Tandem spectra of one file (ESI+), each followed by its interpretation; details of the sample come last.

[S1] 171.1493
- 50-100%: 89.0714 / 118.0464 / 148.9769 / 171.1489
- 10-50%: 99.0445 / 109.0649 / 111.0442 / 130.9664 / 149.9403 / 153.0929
Best ion formula, uncertain: C9H19N2O+. A better scan would help confirm this. Much of the strong signal is not assigned to this ion. Eluted at 0.8 min.

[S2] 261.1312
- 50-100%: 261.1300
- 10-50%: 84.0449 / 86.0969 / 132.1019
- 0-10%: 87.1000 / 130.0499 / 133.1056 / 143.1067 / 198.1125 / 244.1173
Likely inorganic or metal-containing ion. A better scan would help confirm this. Eluted at 0.9 min.

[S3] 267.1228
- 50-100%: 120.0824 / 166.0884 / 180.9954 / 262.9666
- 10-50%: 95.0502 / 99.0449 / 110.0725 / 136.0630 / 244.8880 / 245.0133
No formula scored well. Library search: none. Eluted at 0.9 min.

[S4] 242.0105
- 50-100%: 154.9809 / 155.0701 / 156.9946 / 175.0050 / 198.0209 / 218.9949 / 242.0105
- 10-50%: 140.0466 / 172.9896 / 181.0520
Reads as iron adduct ion (FeC8H12NO4+). Eluted at 0.9 min.

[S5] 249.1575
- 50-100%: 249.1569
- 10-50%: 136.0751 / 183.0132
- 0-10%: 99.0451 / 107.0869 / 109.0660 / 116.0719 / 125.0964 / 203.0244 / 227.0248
Best ion formula, uncertain: C12H22N2NaO2+. Eluted at 0.9 min.

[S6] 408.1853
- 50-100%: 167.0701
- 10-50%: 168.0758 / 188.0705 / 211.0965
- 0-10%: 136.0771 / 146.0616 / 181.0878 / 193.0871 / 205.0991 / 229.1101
Composition C17H30NO10+; not identified further. A better scan would help confirm this. Eluted at 0.9 min.
Peaks:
- m/z 167.0701 C9H11O3+
- m/z 188.0705 C11H10NO2+
- m/z 211.0965 C11H15O4+ (C6H15NO6 lost)

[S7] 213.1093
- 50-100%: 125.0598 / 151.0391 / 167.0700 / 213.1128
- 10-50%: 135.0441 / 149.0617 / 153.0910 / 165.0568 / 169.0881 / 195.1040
No formula scored well. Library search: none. Eluted at 0.9 min.

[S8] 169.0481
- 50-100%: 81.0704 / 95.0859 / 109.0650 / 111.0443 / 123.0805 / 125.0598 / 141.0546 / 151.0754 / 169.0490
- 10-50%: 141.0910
By mass alone: 141.0546 C7H9O3+, 125.0598 C7H9O2+, 111.0443 C6H7O2+, 109.0650 C7H9O+, 81.0704 C6H9+. No formula scored well. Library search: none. Eluted at 1.0 min.

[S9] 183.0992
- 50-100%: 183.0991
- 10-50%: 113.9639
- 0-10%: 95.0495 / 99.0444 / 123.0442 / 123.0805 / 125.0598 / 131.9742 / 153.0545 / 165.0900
Precursor loses H2O to 165.0900. By mass alone: 125.0598 C7H9O2+, 123.0442 C7H7O2+. No formula scored well. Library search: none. Eluted at 1.0 min.

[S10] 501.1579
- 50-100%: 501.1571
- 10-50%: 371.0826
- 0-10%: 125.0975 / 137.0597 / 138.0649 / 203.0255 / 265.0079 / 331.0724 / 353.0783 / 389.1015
Tentatively Kelampayoside A, COc1cc(OC2OC(COC3OCC(O)(CO)C3O)C(O)C(O)C2O)cc(OC)c1OC or a related isomer (C20H30O13, [M+Na]+). A better scan would help confirm this. Eluted at 1.0 min.
Chance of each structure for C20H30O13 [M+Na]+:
- Kelampayoside A, COc1cc(OC2OC(COC3OCC(O)(CO)C3O)C(O)C(O)C2O)cc(OC)c1OC (13%)
- COc1cc(OC2OC(COC3OCC(O)C(O)C3O)C(O)C(O)C2O)cc(OC)c1OC (4%)
- none of these (83%)
Peaks:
- m/z 137.0597 C8H9O2+
- m/z 371.0826 C12H19O13+ (C8H11Na lost)
- m/z 501.1571 C20H30NaO13+ (precursor)

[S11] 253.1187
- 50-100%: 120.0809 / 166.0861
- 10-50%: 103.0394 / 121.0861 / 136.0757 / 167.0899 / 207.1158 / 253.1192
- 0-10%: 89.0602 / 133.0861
[M+H]+ of C12H16N2O4; probably Ser-phe, NC(CO)C(=O)NC(Cc1ccccc1)C(=O)O or a near isomer. Eluted at 1.0 min.
Chance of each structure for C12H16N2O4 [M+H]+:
- Ser-phe, NC(CO)C(=O)NC(Cc1ccccc1)C(=O)O (86%)
- none of these (14%)
Peaks:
- m/z 89.0602 C4H9O2+ (C8H8N2O2 lost)
- m/z 103.0394 C4H7O3+ (C8H10N2O lost)
- m/z 120.0809 C8H10N+ (C4H7NO4 lost)
- m/z 133.0861 C6H13O3+ (C6H4N2O lost)
- m/z 136.0757 C8H10NO+ (C4H7NO3 lost)
- m/z 166.0861 C9H12NO2+ (C3H5NO2 lost)
- m/z 253.1192 C12H17N2O4+ (precursor)

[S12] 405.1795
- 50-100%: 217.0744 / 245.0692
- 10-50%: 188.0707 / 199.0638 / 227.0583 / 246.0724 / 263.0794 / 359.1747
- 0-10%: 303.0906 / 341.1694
Precursor loses CH2O2 to 359.1747. Candidate ion formulas, none certain: C16H29N4O6S+, score 0.19. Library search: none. Eluted at 1.0 min.

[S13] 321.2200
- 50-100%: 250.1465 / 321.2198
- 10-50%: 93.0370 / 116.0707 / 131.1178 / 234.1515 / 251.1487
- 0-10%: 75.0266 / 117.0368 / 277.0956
By mass alone: 131.1178 C6H15N2O+, 116.0707 C5H10NO2+. No formula scored well. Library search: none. Eluted at 1.0 min.

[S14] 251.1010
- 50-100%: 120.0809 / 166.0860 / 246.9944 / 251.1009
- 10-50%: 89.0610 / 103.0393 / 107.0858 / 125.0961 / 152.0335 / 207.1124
Best ion formula, uncertain: C10H16N2NaO4+. Eluted at 1.0 min.
Peaks:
- m/z 103.0393 C4H7O3+ (C6H9N2NaO lost)
- m/z 107.0858 C8H11+ (C2H5N2NaO4 lost)
- m/z 120.0809 C8H10N+ (C2H6NNaO4 lost)
- m/z 125.0961 C8H13O+ (C2H3N2NaO3 lost)
- m/z 152.0335 C7H6NO3+ (C3H10NNaO lost)
- m/z 166.0860 C9H12NO2+ (CH4NNaO2 lost)
- m/z 251.1009 C10H16N2NaO4+ (precursor)

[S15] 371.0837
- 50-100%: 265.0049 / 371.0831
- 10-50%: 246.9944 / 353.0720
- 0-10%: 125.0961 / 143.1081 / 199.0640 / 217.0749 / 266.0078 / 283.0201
By mass alone: 125.0961 C8H13O+. No formula scored well. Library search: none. Eluted at 1.0 min.

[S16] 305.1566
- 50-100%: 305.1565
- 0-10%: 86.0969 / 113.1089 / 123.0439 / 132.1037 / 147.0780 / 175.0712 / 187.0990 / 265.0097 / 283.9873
By mass alone: 86.0969 C5H12N+. No formula scored well. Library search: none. Eluted at 1.0 min.

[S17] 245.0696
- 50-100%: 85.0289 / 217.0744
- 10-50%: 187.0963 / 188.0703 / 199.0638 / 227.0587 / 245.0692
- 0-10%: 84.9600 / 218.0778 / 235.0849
Precursor loses H2O to 227.0587, CO to 217.0744, CH2O2 to 199.0638. By mass alone: 85.0289 C4H5O2+. No formula scored well. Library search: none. Eluted at 1.0 min.

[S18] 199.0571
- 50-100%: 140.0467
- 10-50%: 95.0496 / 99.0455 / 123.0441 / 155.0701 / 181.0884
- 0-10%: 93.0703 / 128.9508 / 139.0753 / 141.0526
Candidate ion formulas, none certain: C7H12NaO5+, score 0.11. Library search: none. Eluted at 1.0 min.

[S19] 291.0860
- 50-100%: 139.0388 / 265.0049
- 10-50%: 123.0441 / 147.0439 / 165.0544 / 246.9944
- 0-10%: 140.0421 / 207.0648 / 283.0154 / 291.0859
Likely epicatechin, Oc1cc(O)c2c(c1)OC(c1ccc(O)c(O)c1)C(O)C2 (C15H14O6, [M+H]+). Eluted at 1.1 min.
Chance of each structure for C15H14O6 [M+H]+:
- epicatechin, Oc1cc(O)c2c(c1)OC(c1ccc(O)c(O)c1)C(O)C2 (88%)
- none of these (12%)
Peaks:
- m/z 123.0441 C7H7O2+ (C8H8O4 lost)
- m/z 139.0388 C7H7O3+ (C8H8O3 lost)
- m/z 147.0439 C9H7O2+ (C6H8O4 lost)
- m/z 165.0544 C9H9O3+ (C6H6O3 lost)
- m/z 207.0648 C11H11O4+ (C4H4O2 lost)
- m/z 291.0859 C15H15O6+ (precursor)

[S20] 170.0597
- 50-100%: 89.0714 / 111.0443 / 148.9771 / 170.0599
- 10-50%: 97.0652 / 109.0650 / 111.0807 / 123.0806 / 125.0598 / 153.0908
Composition C11H8NO+; not identified further. Another ion of the same compound would help confirm this. Much of the strong signal is not assigned to this ion. Eluted at 1.1 min.

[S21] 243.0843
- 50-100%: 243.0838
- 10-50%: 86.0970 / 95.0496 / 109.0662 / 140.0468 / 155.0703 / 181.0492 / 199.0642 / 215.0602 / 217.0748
No formula scored well. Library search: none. Eluted at 1.1 min.

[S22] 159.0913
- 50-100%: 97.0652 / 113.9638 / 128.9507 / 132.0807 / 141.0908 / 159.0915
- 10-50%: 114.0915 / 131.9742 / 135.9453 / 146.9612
Composition C10H11N2+; not identified further. A better scan would help confirm this. Much of the strong signal is not assigned to this ion. Eluted at 1.1 min.

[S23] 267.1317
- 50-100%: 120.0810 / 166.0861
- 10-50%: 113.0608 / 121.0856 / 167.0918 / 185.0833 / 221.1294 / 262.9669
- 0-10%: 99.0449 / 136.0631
No formula scored well. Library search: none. Eluted at 1.1 min.

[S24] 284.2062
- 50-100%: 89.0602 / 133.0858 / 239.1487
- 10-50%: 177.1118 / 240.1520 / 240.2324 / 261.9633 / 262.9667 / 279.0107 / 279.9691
Likely formula C12H26O6 ([M+NH4]+, ion C12H30NO6+). A better scan would help confirm this. Eluted at 1.1 min.
Peaks:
- m/z 89.0602 C4H9O2+ (C8H21NO4 lost)
- m/z 133.0858 C6H13O3+ (C6H17NO3 lost)
- m/z 239.1487 C10H23O6+ (C2H7N lost)

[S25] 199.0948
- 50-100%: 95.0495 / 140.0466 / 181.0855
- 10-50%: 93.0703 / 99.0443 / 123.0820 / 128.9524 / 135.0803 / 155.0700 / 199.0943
Precursor loses H2O to 181.0855. By mass alone: 99.0443 C5H7O2+. No formula scored well. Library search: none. Eluted at 1.1 min.

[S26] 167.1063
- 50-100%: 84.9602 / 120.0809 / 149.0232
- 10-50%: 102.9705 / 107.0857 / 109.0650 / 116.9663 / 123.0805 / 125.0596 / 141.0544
Precursor loses C3H6 to 125.0596, C2H4O2 to 107.0857. By mass alone: 125.0596 C7H9O2+, 123.0805 C8H11O+, 120.0809 C8H10N+, 109.0650 C7H9O+, 107.0857 C8H11+. No formula scored well. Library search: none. Eluted at 1.2 min.

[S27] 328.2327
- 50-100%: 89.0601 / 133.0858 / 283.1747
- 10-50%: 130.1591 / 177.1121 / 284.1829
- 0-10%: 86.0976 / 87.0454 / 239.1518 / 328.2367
Tentatively CCOCCOCCOCCOCCOCCOCCO (C14H30O7, [M+NH4]+). Eluted at 1.2 min.
Chance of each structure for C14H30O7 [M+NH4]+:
- CCOCCOCCOCCOCCOCCOCCO (61%)
- none of these (39%)
Peaks:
- m/z 89.0601 C4H9O2+
- m/z 133.0858 C6H13O3+ (C8H21NO4 lost)
- m/z 177.1121 C8H17O4+ (C6H17NO3 lost)
- m/z 283.1747 C12H27O7+ (C2H7N lost)
- m/z 328.2367 C14H34NO7+ (precursor)

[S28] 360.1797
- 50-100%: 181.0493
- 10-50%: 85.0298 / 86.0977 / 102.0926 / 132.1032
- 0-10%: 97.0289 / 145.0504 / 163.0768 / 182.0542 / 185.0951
Best ion formula, uncertain: C20H26NO5+. A better scan would help confirm this. Eluted at 1.2 min.

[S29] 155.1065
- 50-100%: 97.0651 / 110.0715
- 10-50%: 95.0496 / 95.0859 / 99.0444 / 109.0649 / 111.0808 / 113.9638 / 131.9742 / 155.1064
Likely formula C9H14O2 ([M+H]+, ion C9H15O2+). Eluted at 1.3 min.
Peaks:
- m/z 95.0496 C6H7O+ (C3H8O lost)
- m/z 95.0859 C7H11+ (C2H4O2 lost)
- m/z 97.0651 C6H9O+ (C3H6O lost)
- m/z 99.0444 C5H7O2+ (C4H8 lost)
- m/z 109.0649 C7H9O+ (C2H6O lost)
- m/z 111.0808 C7H11O+ (C2H4O lost)
- m/z 155.1064 C9H15O2+ (precursor)

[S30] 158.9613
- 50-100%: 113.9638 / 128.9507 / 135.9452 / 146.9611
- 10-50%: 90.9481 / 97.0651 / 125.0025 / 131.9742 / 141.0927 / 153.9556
Likely inorganic or metal-containing ion. Eluted at 1.3 min.

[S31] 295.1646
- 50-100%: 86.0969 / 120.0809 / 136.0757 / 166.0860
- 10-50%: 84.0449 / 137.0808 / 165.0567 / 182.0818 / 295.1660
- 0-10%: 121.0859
[M+H]+ of C15H22N2O4; probably H-Tyr-Leu-OH, CC(C)CC(NC(=O)C(N)Cc1ccc(O)cc1)C(=O)O or a near isomer. Class: Carboxylic acids and derivatives. Eluted at 1.4 min.
Peaks:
- m/z 84.0449 C4H6NO+
- m/z 86.0969 C5H12N+
- m/z 120.0809 C8H10N+ (C7H13NO4 lost)
- m/z 136.0757 C8H10NO+ (C7H13NO3 lost)
- m/z 165.0567 C12H7N+•
- m/z 166.0860 C9H12NO2+ (C6H11NO2 lost)
- m/z 182.0818 C9H12NO3+ (C6H11NO lost)
- m/z 295.1660 C15H23N2O4+ (precursor)

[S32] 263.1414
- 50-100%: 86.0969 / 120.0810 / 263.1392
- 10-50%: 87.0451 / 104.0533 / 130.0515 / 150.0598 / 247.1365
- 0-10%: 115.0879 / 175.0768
By mass alone: 86.0969 C5H12N+. Candidate ion formulas, none certain: C11H23N2O3S+, score 0.15. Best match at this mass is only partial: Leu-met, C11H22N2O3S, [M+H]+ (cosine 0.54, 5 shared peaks). Eluted at 1.4 min.

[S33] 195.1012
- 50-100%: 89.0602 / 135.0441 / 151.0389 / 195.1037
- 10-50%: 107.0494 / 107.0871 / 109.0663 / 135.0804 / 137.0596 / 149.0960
Precursor loses CH2O2 to 149.0960, C2H4O2 to 135.0804. By mass alone: 149.0960 C10H13O+, 135.0804 C9H11O+, 107.0494 C7H7O+, 89.0602 C4H9O2+. No formula scored well. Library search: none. Eluted at 1.4 min.

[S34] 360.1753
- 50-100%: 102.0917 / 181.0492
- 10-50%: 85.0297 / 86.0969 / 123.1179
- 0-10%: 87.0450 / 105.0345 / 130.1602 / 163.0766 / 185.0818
By mass alone: 102.0917 C5H12NO+, 86.0969 C5H12N+. No formula scored well. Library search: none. Eluted at 1.4 min.

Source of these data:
Listed for the study as a whole: Homo sapiens, environmental samples
MS platform: Orbitrap (Q-Exactive)
Preparation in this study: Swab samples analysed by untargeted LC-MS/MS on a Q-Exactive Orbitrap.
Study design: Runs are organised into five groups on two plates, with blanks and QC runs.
Material: swab
